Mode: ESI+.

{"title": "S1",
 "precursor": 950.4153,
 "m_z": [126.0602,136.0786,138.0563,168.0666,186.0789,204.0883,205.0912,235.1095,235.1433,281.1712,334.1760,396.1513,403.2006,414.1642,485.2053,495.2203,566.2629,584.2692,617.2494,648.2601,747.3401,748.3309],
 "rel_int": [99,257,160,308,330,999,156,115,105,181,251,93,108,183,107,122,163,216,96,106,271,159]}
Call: Precursor loses C8H13NO5 to 747.3401. Low-mass fragments fit 138.0563 C7H8NO2+. Formula: undetermined. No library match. Observed at 208 s.

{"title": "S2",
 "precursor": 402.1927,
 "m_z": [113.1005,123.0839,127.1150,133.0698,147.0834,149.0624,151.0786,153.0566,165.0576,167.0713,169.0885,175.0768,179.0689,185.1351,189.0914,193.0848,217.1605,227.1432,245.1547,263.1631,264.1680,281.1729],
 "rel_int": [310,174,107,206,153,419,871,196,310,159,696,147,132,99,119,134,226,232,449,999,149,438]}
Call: Ion C19H32NO6S+, likely [M+H]+ of C19H31NO6S; structure open. Confidence 0.83. Observed at 208 s.

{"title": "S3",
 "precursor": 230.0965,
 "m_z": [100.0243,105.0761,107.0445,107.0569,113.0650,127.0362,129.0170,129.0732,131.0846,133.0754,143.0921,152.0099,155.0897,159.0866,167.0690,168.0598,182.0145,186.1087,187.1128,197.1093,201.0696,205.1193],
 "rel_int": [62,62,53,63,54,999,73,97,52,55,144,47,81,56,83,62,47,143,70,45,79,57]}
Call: Precursor loses CO2 to 186.1087. Peaks explained: 201.0696 C8H13N2O2S+, 168.0598 C7H10N3S+, 129.0732 C7H13S+. Ion formula probably C9H16N3O2S+. Observed at 206 s.

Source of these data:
Sample origin: Trachymyrmex septentrionalis fungus garden with Trichoderma
Acquired on: impact
Sample: extract: dichloromethane-methanol 2:1; material: fungus garden
Data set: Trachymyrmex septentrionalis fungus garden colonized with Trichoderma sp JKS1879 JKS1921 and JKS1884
Tags: Fungus garden, Trichoderma
